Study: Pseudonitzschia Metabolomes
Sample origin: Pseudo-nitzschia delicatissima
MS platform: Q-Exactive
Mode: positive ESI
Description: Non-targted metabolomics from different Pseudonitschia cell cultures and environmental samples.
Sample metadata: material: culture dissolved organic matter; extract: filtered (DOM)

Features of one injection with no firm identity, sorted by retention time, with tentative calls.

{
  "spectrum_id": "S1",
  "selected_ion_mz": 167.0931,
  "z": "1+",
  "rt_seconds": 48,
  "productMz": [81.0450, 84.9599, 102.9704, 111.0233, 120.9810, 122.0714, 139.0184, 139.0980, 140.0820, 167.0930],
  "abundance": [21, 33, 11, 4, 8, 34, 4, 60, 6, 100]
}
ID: Likely formula C7H10N4O ([M+H]+, ion C7H11N4O+). This scan alone may not settle the call.
Annotated peaks: m/z 81.0450 C4H5N2+ loss of C3H6N2O; m/z 122.0714 C6H8N3+ loss of CH3NO; m/z 139.0980 C6H11N4+ loss of CO; m/z 140.0820 C6H10N3O+ loss of HCN; m/z 167.0930 C7H11N4O+ (precursor)

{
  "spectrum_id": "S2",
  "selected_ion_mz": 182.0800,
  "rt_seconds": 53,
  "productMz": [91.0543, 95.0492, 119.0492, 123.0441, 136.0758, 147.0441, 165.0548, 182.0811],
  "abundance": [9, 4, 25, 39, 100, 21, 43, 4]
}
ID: Losses from the precursor: H2O + NH3 to 147.0441. Small ions: 136.0758 C8H10NO+, 123.0441 C7H7O2+, 91.0543 C7H7+. No confident formula. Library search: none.

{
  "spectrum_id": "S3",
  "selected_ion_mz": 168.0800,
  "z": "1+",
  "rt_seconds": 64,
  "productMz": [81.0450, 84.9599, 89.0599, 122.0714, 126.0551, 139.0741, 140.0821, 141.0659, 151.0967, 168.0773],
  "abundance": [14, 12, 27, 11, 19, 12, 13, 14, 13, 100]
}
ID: Small ions: 89.0599 C4H9O2+. No confident formula. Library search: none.

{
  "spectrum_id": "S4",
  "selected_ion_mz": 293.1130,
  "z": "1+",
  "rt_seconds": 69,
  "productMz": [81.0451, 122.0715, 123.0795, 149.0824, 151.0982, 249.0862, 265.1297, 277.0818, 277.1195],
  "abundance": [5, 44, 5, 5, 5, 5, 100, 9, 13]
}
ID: Small ions: 151.0982 C7H11N4+, 122.0715 C6H8N3+. No confident formula. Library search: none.

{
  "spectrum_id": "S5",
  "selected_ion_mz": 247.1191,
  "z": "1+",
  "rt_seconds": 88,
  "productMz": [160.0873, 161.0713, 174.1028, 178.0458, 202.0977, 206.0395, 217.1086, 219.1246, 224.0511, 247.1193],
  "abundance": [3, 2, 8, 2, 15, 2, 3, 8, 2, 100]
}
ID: Likely formula C12H14N4O2 ([M+H]+, ion C12H15N4O2+).
Annotated peaks: m/z 160.0873 C9H10N3+ loss of C3H5NO2; m/z 161.0713 C9H9N2O+ loss of C3H6N2O; m/z 174.1028 C10H12N3+ loss of C2H3NO2; m/z 202.0977 C11H12N3O+ loss of CH3NO; m/z 217.1086 C11H13N4O+ loss of CH2O; m/z 219.1246 C11H15N4O+ loss of CO; m/z 247.1193 C12H15N4O2+ (precursor)

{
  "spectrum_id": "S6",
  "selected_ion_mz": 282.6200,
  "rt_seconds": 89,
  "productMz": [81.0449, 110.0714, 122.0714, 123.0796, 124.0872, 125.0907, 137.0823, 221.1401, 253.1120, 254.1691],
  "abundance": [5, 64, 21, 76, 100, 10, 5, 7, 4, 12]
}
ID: No confident formula. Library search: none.

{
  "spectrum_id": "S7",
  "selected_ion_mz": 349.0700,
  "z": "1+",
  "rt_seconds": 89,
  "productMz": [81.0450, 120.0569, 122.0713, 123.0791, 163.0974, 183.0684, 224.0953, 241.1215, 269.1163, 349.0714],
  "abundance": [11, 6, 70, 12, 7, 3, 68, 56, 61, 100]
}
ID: Small ions: 122.0713 C6H8N3+, 81.0450 C4H5N2+. No confident formula. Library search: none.

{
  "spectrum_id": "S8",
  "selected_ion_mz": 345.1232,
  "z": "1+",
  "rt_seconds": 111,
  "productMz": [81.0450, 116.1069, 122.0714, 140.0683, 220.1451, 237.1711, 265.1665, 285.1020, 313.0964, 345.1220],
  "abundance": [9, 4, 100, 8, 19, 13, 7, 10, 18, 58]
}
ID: Losses from the precursor: CH4O to 313.0964. Small ions: 122.0714 C6H8N3+, 81.0450 C4H5N2+. Ranked ion formulas (unconfirmed): C13H21N4O5S+ (score 0.26, explains 91%). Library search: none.

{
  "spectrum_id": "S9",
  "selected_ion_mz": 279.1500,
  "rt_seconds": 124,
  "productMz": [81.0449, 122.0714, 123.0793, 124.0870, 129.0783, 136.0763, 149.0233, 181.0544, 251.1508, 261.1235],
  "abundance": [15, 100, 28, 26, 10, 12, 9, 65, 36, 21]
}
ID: Small ions: 81.0449 C4H5N2+. No confident formula. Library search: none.

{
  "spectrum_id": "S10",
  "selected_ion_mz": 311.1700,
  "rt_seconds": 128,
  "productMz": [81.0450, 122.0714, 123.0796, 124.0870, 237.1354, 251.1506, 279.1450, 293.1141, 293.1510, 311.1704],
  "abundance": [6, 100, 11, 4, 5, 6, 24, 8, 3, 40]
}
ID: Ion formula probably C13H27O8+. This spectrum alone may not be enough to confirm it.

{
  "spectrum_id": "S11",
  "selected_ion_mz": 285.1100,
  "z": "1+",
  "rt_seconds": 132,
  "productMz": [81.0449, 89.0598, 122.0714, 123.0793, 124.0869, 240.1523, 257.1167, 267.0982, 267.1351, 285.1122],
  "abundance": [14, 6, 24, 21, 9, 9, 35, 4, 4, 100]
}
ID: Small ions: 124.0869 C6H10N3+, 122.0714 C6H8N3+, 89.0598 C4H9O2+, 81.0449 C4H5N2+. No confident formula. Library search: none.

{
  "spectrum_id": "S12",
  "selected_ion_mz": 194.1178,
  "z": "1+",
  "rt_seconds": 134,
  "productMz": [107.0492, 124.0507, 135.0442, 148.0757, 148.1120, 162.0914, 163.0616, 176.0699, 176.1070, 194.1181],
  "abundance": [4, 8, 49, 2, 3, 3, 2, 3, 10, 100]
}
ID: Likely formula C11H15NO2 ([M+H]+, ion C11H16NO2+).
Chance of each structure for C11H15NO2 [M+H]+: 2-phenyl-2-(propylamino)acetic acid, CCCNC(C(=O)O)c1ccccc1, p=0.14; 2-phenyl-2-(trimethylazaniumyl)acetate, C[N+](C)(C)C(C(=O)[O-])c1ccccc1, p=0.07; not listed, p=0.79
Annotated peaks: m/z 107.0492 C7H7O+ loss of C4H9NO; m/z 135.0442 C8H7O2+ loss of C3H9N; m/z 148.1120 C10H14N+ loss of CH2O2; m/z 162.0914 C10H12NO+ loss of CH4O; m/z 176.1070 C11H14NO+ loss of H2O; m/z 194.1181 C11H16NO2+ (precursor)

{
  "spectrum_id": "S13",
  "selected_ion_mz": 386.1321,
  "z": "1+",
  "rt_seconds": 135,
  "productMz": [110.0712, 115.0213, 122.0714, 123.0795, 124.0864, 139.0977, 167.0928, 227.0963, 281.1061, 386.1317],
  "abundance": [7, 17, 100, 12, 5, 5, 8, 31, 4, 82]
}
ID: Small ions: 167.0928 C7H11N4O+, 139.0977 C6H11N4+, 122.0714 C6H8N3+, 110.0712 C5H8N3+. No confident formula. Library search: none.

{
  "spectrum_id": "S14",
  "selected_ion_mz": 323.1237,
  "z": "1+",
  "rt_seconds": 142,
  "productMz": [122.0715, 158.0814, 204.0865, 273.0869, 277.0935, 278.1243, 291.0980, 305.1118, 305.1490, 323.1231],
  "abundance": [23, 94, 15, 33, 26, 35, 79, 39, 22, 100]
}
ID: Ion formula probably C15H19N2O6+.
Annotated peaks: m/z 158.0814 C7H12NO3+; m/z 204.0865 C8H14NO5+; m/z 273.0869 C14H13N2O4+ loss of CH6O2; m/z 291.0980 C14H15N2O5+ loss of CH4O; m/z 323.1231 C15H19N2O6+ (precursor)

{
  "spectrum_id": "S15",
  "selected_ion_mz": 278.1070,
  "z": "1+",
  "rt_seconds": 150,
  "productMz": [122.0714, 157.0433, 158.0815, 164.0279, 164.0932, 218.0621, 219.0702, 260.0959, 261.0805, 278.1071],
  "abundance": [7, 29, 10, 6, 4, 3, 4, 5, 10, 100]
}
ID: Ion formula probably C12H16N5OS+.
Annotated peaks: m/z 122.0714 C6H8N3+; m/z 157.0433 C6H9N2OS+; m/z 164.0279 C7H6N3S+; m/z 164.0932 C7H10N5+; m/z 218.0621 C10H10N4S+•; m/z 219.0702 C10H11N4S+ loss of C2H5NO; m/z 260.0959 C12H14N5S+ loss of H2O; m/z 261.0805 C12H13N4OS+ loss of NH3; m/z 278.1071 C12H16N5OS+ (precursor)

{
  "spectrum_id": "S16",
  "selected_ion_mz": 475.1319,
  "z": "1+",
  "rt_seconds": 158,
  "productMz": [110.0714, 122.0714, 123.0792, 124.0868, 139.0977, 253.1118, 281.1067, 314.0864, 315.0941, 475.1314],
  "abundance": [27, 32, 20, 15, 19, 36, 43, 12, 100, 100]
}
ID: Small ions: 139.0977 C6H11N4+, 124.0868 C6H10N3+, 122.0714 C6H8N3+, 110.0714 C5H8N3+. No confident formula. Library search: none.

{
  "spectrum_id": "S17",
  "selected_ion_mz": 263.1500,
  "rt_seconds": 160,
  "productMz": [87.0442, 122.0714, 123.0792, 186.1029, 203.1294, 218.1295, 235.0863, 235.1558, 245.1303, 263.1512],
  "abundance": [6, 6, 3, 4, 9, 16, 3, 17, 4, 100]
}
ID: Losses from the precursor: CO to 235.1558, CH3NO to 218.1295, C2H4O2 to 203.1294. Small ions: 122.0714 C6H8N3+, 87.0442 C4H7O2+. Ranked ion formulas (unconfirmed): C13H19N4O2+ (score 0.13, explains 76%). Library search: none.

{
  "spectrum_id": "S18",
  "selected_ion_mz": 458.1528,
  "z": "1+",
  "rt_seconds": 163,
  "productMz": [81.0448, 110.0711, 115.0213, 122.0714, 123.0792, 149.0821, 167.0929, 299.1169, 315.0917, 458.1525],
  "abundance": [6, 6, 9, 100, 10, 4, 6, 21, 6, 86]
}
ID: Small ions: 167.0929 C7H11N4O+, 122.0714 C6H8N3+, 110.0711 C5H8N3+, 81.0448 C4H5N2+. No confident formula. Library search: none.

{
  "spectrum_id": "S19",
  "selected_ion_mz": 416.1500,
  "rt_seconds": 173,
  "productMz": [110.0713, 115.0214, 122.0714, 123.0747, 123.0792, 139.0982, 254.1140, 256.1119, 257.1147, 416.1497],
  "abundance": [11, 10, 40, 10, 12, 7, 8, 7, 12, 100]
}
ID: Small ions: 139.0982 C6H11N4+, 122.0714 C6H8N3+, 110.0713 C5H8N3+. Ranked ion formulas (unconfirmed): C18H22N7O3S+ (score 0.11, explains 84%). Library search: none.

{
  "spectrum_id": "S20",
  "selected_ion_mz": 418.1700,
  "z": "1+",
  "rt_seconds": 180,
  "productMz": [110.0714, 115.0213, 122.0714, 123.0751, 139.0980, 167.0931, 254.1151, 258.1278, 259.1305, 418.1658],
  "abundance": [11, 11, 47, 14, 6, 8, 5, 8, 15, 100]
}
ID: Small ions: 167.0931 C7H11N4O+, 139.0980 C6H11N4+, 122.0714 C6H8N3+, 110.0714 C5H8N3+. No confident formula. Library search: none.

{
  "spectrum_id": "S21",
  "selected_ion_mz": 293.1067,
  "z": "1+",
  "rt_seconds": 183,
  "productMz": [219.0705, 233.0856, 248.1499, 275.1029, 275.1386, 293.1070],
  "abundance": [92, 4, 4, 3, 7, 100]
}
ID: Ranked ion formulas (unconfirmed): C13H17N4O2S+ (score 0.66, explains 68%). If right, neutral C13H16N4O2S, [M+H]+. Assuming C13H17N4O2S+: fragment formulas: 233.0856 C11H13N4S+, 219.0705 C10H11N4S+. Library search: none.

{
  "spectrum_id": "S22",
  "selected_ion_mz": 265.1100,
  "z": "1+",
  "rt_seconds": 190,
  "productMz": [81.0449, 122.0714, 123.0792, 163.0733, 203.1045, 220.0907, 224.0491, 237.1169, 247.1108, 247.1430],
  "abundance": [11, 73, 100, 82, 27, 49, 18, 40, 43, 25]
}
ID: Small ions: 122.0714 C6H8N3+, 81.0449 C4H5N2+. No confident formula. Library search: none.

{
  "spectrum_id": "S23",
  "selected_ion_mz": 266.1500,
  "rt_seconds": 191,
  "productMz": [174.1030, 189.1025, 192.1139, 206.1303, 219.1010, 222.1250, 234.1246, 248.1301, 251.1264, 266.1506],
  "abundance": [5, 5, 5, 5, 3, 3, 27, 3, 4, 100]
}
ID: Losses from the precursor: CH4O to 234.1246. Ranked ion formulas (unconfirmed): C13H20N3O3+ (score 0.60, explains 62%). If right, neutral C13H19N3O3, [M+H]+. Assuming C13H20N3O3+: assigned ions: 234.1246 C12H16N3O2+, 192.1139 C10H14N3O+, 189.1025 C11H13N2O+, 174.1030 C10H12N3+. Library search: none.

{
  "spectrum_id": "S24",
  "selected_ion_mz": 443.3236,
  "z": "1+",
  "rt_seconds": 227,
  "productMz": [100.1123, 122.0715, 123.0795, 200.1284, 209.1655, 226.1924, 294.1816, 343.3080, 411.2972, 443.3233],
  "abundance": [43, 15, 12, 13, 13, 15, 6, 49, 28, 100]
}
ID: Likely formula C22H42N4O5 ([M+H]+, ion C22H43N4O5+). Likely class: Carboxylic acids and derivatives. This scan alone may not settle the call.
Chance of each structure for C22H42N4O5 [M+H]+: COC(=O)CC(=O)NCCCCCCNC(=O)CCCCC(=O)NCCCCCCN (in silico), p=0.13; not listed, p=0.87
Annotated peaks: m/z 100.1123 C6H14N+; m/z 122.0715 C6H8N3+; m/z 123.0795 C6H9N3+•; m/z 200.1284 C10H18NO3+; m/z 209.1655 C12H21N2O+; m/z 226.1924 C12H24N3O+; m/z 343.3080 C18H39N4O2+; m/z 411.2972 C21H39N4O4+ loss of CH4O; m/z 443.3233 C22H43N4O5+ (precursor)

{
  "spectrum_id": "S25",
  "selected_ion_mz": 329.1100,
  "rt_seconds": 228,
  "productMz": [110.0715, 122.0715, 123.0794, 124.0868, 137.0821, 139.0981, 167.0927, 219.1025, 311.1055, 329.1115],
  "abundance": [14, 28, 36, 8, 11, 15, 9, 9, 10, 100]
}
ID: Small ions: 139.0981 C6H11N4+, 137.0821 C6H9N4+, 124.0868 C6H10N3+, 122.0715 C6H8N3+, 110.0715 C5H8N3+. No confident formula. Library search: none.

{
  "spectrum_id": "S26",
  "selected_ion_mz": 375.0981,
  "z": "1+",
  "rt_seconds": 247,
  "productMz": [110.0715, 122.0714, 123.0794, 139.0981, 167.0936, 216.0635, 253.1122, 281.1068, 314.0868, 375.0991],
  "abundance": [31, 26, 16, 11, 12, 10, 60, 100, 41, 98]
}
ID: Small ions: 139.0981 C6H11N4+, 122.0714 C6H8N3+, 110.0715 C5H8N3+. No confident formula. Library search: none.

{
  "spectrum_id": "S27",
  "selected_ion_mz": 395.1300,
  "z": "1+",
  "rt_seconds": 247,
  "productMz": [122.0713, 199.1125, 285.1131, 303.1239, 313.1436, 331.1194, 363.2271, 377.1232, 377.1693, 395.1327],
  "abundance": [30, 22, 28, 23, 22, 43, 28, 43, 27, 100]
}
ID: Small ions: 122.0713 C6H8N3+. No confident formula. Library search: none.

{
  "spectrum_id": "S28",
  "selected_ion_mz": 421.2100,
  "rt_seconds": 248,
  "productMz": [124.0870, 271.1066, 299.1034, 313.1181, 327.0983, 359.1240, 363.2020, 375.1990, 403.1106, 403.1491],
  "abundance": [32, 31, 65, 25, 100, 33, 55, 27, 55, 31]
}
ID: Small ions: 124.0870 C6H10N3+. No confident formula. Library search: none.

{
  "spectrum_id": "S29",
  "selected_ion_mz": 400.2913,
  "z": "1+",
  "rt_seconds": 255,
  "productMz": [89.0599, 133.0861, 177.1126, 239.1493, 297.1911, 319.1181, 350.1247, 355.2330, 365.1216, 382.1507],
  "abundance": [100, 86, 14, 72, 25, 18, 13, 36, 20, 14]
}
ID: Ion formula probably C18H42NO8+. This spectrum alone may not be enough to confirm it.
Annotated peaks: m/z 89.0599 C4H9O2+; m/z 133.0861 C6H13O3+; m/z 177.1126 C8H17O4+; m/z 239.1493 C10H23O6+; m/z 297.1911 C13H29O7+; m/z 355.2330 C16H35O8+ loss of C2H7N

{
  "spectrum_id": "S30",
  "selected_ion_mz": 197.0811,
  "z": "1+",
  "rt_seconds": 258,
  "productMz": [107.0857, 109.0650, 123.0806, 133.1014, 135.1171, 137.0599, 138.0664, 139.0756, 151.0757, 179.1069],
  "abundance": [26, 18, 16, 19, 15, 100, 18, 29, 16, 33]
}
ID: Likely formula C10H12O4 ([M+H]+, ion C10H13O4+).
Annotated peaks: m/z 107.0857 C8H11+ loss of C2H2O4; m/z 109.0650 C7H9O+ loss of C3H4O3; m/z 123.0806 C8H11O+ loss of C2H2O3; m/z 137.0599 C8H9O2+ loss of C2H4O2; m/z 139.0756 C8H11O2+ loss of C2H2O2; m/z 151.0757 C9H11O2+ loss of CH2O2

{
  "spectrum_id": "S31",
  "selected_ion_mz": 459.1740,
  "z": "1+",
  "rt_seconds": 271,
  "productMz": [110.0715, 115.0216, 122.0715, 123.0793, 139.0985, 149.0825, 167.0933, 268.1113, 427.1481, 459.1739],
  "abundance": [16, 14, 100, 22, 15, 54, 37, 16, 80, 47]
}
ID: Losses from the precursor: CH4O to 427.1481. Small ions: 149.0825 C7H9N4+, 122.0715 C6H8N3+, 110.0715 C5H8N3+. No confident formula. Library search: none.

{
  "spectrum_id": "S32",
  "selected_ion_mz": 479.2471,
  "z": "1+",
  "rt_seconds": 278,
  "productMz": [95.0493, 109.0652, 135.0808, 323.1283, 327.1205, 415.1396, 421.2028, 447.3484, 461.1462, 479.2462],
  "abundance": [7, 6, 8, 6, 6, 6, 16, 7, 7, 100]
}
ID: Likely formula C20H40O11 ([M+Na]+, ion C20H40NaO11+). This ion alone may not settle the call.
Annotated peaks: m/z 95.0493 C6H7O+; m/z 109.0652 C7H9O+; m/z 135.0808 C9H11O+; m/z 479.2462 C20H40NaO11+ (precursor)

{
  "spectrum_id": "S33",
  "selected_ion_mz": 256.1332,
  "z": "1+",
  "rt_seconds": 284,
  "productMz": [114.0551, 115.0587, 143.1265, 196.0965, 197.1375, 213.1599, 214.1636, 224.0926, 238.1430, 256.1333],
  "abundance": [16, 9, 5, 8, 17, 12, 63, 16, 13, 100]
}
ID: Ion formula probably C16H18NO2+.

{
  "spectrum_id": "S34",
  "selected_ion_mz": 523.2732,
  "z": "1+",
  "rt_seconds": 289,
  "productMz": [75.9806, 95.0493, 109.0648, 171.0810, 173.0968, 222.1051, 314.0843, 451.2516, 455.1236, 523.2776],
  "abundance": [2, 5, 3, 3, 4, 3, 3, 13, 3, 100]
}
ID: Small ions: 109.0648 C7H9O+, 95.0493 C6H7O+. Ranked ion formulas (unconfirmed): C22H44NaO12+ (score 0.22, explains 82%). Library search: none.
